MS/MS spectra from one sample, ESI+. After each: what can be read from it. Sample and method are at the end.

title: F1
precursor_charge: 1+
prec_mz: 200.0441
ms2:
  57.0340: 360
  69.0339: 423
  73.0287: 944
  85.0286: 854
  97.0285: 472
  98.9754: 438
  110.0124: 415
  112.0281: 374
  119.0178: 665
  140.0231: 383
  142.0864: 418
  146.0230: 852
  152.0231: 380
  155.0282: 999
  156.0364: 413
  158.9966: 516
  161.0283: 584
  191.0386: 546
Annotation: Precursor loses C2H4O2 to 140.0231. Low-mass fragments fit 57.0340 C3H5O+. Elutes at 0.3 min.

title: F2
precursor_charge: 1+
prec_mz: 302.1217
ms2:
  70.0655: 233  # C4H8N+
  97.0649: 64  # C6H9O+
  112.0868: 93
  114.0662: 71
  118.0865: 74  # C5H12NO2+
  121.0649: 170  # C8H9O+
  122.0681: 153
  139.0500: 94
  140.0688: 92  # C5H11NNaO2+
  143.0315: 204  # C4H8NaO4+
  164.1183: 85
  166.0726: 65
  182.0790: 198  # C7H13NNaO3+
  192.1130: 104
  210.1240: 266
  283.1362: 268
  285.1444: 91
  302.1210: 999  # C11H21NNaO7+ precursor
Annotation: Likely formula C11H21NO7 ([M+Na]+, ion C11H21NNaO7+). Another ion of the same compound would help confirm this. Confidence 0.79. Elutes at 0.4 min.

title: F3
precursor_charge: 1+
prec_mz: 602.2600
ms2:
  75.0443: 168  # C3H7O2+
  85.0286: 122  # C4H5O2+
  86.0965: 149  # C5H12N+
  97.0283: 61  # C5H5O2+
  132.1019: 144  # C6H14NO2+
  144.1028: 39
  176.0669: 41
  210.1125: 346  # C11H16NO3+
  230.1388: 301  # C11H20NO4+
  240.1224: 48  # C12H18NO4+
  248.1476: 47  # C11H22NO5+
  258.1336: 423  # C12H20NO5+
  259.1360: 41
  276.1440: 999  # C12H22NO6+
  277.1468: 182
  320.0988: 44  # C12H18NO9+
  438.1968: 287  # C18H32NO11+
  439.2012: 64
Annotation: Likely formula C24H43NO16 ([M+H]+, ion C24H44NO16+). Confidence 0.81. Elutes at 0.4 min.

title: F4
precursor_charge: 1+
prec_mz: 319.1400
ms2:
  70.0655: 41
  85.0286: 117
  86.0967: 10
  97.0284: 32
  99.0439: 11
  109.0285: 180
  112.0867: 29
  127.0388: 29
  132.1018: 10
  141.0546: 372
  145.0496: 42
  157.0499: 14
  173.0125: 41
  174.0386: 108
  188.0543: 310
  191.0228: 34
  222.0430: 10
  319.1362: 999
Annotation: Formula candidates: C15H19N4O4+ (score 0.30, explains 92%). Low-mass fragments fit 85.0286 C4H5O2+, 70.0655 C4H8N+. Elutes at 0.5 min.

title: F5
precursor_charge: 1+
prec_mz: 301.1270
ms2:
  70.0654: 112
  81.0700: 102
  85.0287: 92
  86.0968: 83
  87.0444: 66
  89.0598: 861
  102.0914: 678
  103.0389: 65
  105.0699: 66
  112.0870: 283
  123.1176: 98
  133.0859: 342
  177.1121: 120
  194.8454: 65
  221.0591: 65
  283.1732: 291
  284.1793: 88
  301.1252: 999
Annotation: Low-mass fragments fit 123.1176 C9H15+, 105.0699 C8H9+, 103.0389 C4H7O3+, 89.0598 C4H9O2+, 87.0444 C4H7O2+, 86.0968 C5H12N+, 85.0287 C4H5O2+, 81.0700 C6H9+, 70.0654 C4H8N+. Elutes at 0.7 min.

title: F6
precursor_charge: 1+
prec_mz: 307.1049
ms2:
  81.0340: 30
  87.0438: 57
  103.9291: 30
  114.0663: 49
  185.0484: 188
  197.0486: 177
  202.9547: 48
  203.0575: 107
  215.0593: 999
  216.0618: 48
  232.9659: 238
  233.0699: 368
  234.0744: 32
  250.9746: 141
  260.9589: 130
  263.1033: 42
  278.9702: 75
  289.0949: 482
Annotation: Formula candidates: C13H15N4O5+ (score 0.18, explains 71%); C16H16N2NaO3+ (score 0.08, explains 65%). Precursor loses H2O to 289.0949. Low-mass fragments fit 87.0438 C4H7O2+. Elutes at 0.7 min.

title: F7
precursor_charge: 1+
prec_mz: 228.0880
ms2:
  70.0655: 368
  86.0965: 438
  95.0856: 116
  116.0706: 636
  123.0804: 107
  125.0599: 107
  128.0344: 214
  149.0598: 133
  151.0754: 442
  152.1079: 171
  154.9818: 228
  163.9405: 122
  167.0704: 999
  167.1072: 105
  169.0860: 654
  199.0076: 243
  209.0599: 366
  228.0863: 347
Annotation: Formula candidates: C10H14NO5+ (score 0.13, explains 71%). Low-mass fragments fit 152.1079 C9H14NO+, 128.0344 C5H6NO3+, 116.0706 C5H10NO2+, 95.0856 C7H11+, 86.0965 C5H12N+, 70.0655 C4H8N+. Elutes at 0.9 min.

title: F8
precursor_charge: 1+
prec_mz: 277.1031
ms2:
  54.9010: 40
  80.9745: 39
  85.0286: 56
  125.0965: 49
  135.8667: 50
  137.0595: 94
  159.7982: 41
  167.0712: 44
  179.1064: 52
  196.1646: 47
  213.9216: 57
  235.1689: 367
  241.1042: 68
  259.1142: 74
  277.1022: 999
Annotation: Ion formula probably C10H17N2O7+. The call may need more than this one scan. Elutes at 1.0 min.

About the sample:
Organism: Homo sapiens
Instrument: Q Exactive
Run details: extract: ethanol-water (9:1); method: C18 reverse phase, positive ESI, Q Exactive; material: feces; time: day 5
Accession: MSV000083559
